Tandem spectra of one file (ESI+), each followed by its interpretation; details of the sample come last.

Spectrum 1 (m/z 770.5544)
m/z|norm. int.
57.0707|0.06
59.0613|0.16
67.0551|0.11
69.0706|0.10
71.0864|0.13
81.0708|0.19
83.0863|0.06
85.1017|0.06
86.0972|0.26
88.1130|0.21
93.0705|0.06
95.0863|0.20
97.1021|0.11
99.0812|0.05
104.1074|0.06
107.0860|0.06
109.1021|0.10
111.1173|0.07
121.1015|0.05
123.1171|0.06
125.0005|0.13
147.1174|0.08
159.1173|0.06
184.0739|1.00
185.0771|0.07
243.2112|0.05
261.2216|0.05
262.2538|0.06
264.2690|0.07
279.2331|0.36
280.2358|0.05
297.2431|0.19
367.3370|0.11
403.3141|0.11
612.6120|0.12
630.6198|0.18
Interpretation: By mass alone: 97.1021 C7H13+, 95.0863 C7H11+, 88.1130 C5H14N+, 86.0972 C5H12N+, 81.0708 C6H9+, 71.0864 C5H11+, 67.0551 C5H7+, 59.0613 C2H7N2+. RT = 845 s

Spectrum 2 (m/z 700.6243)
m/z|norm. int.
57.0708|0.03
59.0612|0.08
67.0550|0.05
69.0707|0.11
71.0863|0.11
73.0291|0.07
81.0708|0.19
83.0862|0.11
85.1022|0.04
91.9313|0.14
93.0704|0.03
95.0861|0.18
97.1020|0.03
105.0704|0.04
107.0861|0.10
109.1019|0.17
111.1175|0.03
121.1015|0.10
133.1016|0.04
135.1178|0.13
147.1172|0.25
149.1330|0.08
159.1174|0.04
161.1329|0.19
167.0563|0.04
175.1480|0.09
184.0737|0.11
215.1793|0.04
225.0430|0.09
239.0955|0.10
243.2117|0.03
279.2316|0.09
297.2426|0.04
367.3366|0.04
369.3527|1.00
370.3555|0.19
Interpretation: C45H82NO4+; most likely C45H78O4 as [M+NH4]+. No structure assigned. Confidence 0.80. RT = 845 s

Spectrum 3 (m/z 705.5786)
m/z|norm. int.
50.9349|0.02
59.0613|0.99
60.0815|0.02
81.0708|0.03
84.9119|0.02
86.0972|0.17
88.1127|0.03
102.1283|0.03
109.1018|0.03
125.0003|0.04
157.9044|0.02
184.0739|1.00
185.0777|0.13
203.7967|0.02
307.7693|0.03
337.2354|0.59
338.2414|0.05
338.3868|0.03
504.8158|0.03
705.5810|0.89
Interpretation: By mass alone: 86.0972 C5H12N+, 59.0613 C2H7N2+. RT = 845 s

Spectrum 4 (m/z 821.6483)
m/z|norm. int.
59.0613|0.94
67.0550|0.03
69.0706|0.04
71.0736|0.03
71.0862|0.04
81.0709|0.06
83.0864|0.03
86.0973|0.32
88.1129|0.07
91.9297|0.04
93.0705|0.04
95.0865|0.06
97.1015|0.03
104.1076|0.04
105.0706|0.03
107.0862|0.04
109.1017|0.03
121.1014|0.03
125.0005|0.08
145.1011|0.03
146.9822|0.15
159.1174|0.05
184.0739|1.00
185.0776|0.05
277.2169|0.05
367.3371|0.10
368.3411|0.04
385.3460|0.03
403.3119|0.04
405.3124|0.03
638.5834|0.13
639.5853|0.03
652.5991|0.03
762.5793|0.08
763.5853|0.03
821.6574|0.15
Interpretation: Tentative composition C46H91N2NaO6P+. Confidence 0.59. RT = 847 s

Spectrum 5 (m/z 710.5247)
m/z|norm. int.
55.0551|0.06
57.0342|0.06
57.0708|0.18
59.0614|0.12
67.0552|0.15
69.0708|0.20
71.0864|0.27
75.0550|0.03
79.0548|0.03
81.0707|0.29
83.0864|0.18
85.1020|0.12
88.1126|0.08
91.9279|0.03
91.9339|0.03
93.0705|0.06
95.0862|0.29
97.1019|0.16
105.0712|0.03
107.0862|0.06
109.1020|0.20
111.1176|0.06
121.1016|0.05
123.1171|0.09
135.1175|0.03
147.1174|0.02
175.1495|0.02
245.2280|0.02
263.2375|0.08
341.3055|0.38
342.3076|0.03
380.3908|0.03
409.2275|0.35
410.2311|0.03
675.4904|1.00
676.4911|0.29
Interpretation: Formula candidates: C40H72NO9+ 0.09. Precursor loses H2O + NH3 to 675.4904. By mass alone: 109.1020 C8H13+, 97.1019 C7H13+, 95.0862 C7H11+, 83.0864 C6H11+, 81.0707 C6H9+, 71.0864 C5H11+, 69.0708 C5H9+, 57.0708 C4H9+. RT = 847 s

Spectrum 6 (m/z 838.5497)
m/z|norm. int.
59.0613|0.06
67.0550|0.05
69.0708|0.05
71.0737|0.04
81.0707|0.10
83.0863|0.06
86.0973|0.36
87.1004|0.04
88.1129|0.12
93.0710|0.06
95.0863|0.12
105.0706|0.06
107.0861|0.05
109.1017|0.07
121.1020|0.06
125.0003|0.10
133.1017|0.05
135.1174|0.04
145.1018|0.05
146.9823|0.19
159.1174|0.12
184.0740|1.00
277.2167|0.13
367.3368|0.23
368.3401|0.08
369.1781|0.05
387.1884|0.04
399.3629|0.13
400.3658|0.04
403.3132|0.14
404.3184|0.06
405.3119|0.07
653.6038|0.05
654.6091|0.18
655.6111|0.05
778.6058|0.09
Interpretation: By mass alone: 121.1020 C9H13+, 109.1017 C8H13+, 105.0706 C8H9+, 95.0863 C7H11+, 93.0710 C7H9+, 88.1129 C5H14N+, 86.0973 C5H12N+, 81.0707 C6H9+. RT = 848 s

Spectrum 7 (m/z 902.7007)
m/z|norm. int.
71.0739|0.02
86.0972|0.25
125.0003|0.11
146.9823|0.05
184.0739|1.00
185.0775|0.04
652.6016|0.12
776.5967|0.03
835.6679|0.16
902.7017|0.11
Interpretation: C54H97NO7P+; most likely C54H96NO7P as [M+H]+. No structure assigned. Confidence 0.86. RT = 848 s

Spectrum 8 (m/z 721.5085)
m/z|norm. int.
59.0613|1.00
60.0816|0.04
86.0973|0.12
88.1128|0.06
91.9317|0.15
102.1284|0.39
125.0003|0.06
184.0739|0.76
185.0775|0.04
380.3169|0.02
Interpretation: By mass alone: 102.1284 C6H16N+, 88.1128 C5H14N+, 86.0973 C5H12N+, 59.0613 C2H7N2+. RT = 849 s

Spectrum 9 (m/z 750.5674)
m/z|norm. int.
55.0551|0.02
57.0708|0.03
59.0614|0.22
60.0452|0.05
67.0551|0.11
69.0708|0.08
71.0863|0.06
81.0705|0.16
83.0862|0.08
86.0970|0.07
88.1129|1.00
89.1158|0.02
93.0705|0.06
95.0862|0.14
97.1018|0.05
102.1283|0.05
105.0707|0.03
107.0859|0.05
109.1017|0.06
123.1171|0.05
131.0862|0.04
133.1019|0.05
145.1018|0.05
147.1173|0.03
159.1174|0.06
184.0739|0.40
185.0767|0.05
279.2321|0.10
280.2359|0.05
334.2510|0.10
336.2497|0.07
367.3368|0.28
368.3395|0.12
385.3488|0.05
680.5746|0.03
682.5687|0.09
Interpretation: Tentative composition C40H81NO9P+. A better scan would help confirm this. Confidence 0.75. RT = 849 s

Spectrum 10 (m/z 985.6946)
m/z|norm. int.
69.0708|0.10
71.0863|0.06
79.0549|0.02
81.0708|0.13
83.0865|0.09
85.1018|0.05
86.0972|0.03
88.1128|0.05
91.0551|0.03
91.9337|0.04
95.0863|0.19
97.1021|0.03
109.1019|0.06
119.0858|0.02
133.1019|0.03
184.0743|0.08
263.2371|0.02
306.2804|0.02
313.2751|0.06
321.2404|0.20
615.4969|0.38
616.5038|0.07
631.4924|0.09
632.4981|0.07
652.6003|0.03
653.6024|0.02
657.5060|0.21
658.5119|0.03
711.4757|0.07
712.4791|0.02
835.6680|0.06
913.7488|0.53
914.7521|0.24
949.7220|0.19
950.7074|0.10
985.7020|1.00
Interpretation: Precursor loses HCl to 949.7220. By mass alone: 109.1019 C8H13+, 95.0863 C7H11+, 88.1128 C5H14N+, 85.1018 C6H13+, 83.0865 C6H11+, 81.0708 C6H9+, 71.0863 C5H11+, 69.0708 C5H9+. RT = 850 s

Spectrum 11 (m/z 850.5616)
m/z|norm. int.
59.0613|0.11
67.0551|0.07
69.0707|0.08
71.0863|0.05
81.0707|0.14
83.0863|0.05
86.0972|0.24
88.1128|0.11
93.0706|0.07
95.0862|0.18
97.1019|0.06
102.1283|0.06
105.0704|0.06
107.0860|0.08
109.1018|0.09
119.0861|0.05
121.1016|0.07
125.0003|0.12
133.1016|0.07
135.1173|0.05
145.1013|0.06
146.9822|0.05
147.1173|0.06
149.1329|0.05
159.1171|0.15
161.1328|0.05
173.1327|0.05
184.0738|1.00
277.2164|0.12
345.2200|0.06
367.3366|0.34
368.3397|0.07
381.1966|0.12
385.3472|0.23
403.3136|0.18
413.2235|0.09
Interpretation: Tentative composition C45H82NNaO10P+. This ion alone may not settle the call. Confidence 0.76. RT = 851 s

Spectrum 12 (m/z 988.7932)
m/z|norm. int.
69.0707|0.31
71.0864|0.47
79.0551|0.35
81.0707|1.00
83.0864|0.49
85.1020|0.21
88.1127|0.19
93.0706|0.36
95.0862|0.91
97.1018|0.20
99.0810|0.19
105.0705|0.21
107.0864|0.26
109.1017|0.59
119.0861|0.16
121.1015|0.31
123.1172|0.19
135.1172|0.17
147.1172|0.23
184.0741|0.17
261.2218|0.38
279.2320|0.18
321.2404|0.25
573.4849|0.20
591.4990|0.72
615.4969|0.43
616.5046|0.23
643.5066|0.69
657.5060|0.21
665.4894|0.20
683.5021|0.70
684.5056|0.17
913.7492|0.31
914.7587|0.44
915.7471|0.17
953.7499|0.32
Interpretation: By mass alone: 109.1017 C8H13+, 95.0862 C7H11+, 93.0706 C7H9+, 83.0864 C6H11+, 81.0707 C6H9+, 79.0551 C6H7+, 71.0864 C5H11+, 69.0707 C5H9+. RT = 851 s

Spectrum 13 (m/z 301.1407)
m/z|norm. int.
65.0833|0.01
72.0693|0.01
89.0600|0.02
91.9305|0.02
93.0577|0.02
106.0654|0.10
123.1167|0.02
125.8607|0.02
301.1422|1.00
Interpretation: By mass alone: 89.0600 C4H9O2+. Possible markers: 89.0600 (polyethylene glycol unit). RT = 852 s

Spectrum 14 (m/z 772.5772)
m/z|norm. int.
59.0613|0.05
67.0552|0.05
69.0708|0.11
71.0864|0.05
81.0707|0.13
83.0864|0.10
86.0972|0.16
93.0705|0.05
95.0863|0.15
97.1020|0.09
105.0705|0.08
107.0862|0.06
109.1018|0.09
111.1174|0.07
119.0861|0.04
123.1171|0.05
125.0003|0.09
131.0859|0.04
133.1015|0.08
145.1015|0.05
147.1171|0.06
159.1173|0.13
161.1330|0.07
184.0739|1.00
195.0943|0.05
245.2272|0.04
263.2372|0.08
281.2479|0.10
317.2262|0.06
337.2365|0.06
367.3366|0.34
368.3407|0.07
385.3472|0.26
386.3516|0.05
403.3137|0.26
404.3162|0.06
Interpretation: By mass alone: 109.1018 C8H13+, 105.0705 C8H9+, 97.1020 C7H13+, 95.0863 C7H11+, 86.0972 C5H12N+, 83.0864 C6H11+, 81.0707 C6H9+, 69.0708 C5H9+. RT = 852 s

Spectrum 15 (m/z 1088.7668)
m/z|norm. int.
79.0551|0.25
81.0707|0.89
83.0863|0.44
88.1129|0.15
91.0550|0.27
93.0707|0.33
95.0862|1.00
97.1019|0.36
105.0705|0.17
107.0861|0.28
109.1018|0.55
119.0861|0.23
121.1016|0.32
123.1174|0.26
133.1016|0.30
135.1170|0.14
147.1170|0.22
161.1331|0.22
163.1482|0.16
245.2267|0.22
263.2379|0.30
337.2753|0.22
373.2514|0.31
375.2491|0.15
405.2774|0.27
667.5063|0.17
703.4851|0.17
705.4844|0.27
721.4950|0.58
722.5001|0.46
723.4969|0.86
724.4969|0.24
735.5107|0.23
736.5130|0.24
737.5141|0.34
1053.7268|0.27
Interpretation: By mass alone: 109.1018 C8H13+, 107.0861 C8H11+, 97.1019 C7H13+, 95.0862 C7H11+, 93.0707 C7H9+, 91.0550 C7H7+, 83.0863 C6H11+, 81.0707 C6H9+. Possible markers: 91.0550 (benzyl or tropylium). RT = 853 s

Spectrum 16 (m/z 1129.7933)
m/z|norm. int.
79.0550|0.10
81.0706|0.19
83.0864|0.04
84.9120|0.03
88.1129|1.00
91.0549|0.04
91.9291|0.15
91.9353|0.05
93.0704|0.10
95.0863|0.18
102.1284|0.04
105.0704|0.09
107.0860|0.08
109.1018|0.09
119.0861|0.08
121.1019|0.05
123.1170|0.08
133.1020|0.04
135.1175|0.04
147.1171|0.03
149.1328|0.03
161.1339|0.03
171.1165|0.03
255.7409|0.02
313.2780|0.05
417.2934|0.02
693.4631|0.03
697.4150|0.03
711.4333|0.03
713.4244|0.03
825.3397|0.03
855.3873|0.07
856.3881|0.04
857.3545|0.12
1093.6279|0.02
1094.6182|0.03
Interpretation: By mass alone: 119.0861 C9H11+, 109.1018 C8H13+, 105.0704 C8H9+, 95.0863 C7H11+, 93.0704 C7H9+, 88.1129 C5H14N+, 81.0706 C6H9+, 79.0550 C6H7+. RT = 853 s

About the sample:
Organism or sample type: Homo sapiens
Acquired on: Q-Exactive
Preparation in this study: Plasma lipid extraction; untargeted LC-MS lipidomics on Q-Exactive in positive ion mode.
Clinical group: normal control
Material: plasma
Method: positive mode LC-MS, Q-Exactive
Dataset: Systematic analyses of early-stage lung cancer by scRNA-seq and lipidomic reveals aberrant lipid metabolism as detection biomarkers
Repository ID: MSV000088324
